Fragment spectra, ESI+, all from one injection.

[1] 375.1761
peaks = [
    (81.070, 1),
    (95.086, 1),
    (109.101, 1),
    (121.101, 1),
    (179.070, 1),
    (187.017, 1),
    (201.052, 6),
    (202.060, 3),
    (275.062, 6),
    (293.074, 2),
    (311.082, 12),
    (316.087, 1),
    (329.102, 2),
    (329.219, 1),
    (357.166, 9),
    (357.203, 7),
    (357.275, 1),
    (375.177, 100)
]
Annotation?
Best ion formula, uncertain: C19H28NaO6+. tR 5.1 min.

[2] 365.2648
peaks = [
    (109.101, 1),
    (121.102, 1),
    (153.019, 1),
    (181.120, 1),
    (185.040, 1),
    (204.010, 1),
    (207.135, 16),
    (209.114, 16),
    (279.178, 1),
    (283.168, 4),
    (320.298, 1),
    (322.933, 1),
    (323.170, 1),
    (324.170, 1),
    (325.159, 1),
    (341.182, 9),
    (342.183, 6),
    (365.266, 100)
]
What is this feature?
Small ions: 121.102 C9H13+, 109.101 C8H13+. Formula: undetermined. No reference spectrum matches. tR 5.2 min.

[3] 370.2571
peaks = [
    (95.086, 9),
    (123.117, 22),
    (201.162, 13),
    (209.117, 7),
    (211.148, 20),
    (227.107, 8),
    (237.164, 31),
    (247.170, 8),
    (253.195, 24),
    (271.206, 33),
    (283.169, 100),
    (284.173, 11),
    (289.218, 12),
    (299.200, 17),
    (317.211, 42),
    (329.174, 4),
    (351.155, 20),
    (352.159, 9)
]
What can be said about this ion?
Ion formula C20H36NO5+; adduct and structure open. tR 5.2 min.

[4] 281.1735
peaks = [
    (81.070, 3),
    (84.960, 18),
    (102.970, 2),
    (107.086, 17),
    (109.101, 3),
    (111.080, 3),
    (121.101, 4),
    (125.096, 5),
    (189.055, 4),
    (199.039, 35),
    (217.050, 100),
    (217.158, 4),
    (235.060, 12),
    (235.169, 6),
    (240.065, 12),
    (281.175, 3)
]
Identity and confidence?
Ion formula C16H25O4+; adduct and structure open. A better scan would help confirm this. Much of the strong signal is not assigned to this ion. tR 5.3 min.

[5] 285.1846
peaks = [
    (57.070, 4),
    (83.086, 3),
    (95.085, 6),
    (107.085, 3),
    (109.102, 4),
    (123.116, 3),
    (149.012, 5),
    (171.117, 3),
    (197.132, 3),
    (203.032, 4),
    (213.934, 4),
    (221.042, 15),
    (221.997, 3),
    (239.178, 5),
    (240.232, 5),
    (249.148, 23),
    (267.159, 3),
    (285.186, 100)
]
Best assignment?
Best ion formula, uncertain: C19H25O2+. May be an in-source fragment. tR 5.4 min.

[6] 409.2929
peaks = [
    (81.070, 7, "C6H9+"),
    (95.085, 8, "C7H11+"),
    (101.060, 22, "C5H9O2+"),
    (107.086, 14, "C8H11+"),
    (135.117, 16, "C10H15+"),
    (147.117, 21, "C11H15+"),
    (149.133, 16, "C11H17+"),
    (161.132, 20, "C12H17+"),
    (201.163, 7, "C15H21+"),
    (255.210, 100),
    (257.226, 56, "C19H29+"),
    (273.221, 49, "C19H29O+"),
    (285.257, 45, "C21H33+"),
    (295.242, 34, "C22H31+"),
    (313.252, 37, "C22H33O+"),
    (331.263, 41, "C22H35O2+"),
    (355.262, 71, "C24H35O2+"),
    (373.274, 14, "C24H37O3+")
]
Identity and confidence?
Ion formula C24H41O5+; adduct and structure open. (p = 0.92). tR 5.6 min.

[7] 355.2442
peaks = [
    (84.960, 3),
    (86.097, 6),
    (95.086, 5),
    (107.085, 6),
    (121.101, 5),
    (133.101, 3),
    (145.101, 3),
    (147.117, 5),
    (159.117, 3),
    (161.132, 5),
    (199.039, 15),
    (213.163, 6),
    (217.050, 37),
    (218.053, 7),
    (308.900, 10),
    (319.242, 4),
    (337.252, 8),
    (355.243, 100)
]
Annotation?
Small ions: 161.132 C12H17+, 159.117 C12H15+, 147.117 C11H15+, 145.101 C11H13+, 133.101 C10H13+, 121.101 C9H13+, 107.085 C8H11+, 95.086 C7H11+, 86.097 C5H12N+. Formula: undetermined. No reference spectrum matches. tR 5.7 min.

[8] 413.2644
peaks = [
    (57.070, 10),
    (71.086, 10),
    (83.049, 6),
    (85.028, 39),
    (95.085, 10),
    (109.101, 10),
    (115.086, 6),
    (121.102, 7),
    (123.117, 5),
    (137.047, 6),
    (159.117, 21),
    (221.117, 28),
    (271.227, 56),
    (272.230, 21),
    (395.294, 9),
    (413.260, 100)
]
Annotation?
Small ions: 159.117 C12H15+, 123.117 C9H15+, 121.102 C9H13+, 115.086 C5H11N2O+, 109.101 C8H13+, 95.085 C7H11+, 85.028 C4H5O2+, 83.049 C5H7O+, 71.086 C5H11+, 57.070 C4H9+. Ranked ion formulas (unconfirmed): C24H38NaO4+, score 0.15. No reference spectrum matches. tR 5.7 min.

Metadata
Species: Mandrillus sphinx
Acquired on: Q Exactive
Sample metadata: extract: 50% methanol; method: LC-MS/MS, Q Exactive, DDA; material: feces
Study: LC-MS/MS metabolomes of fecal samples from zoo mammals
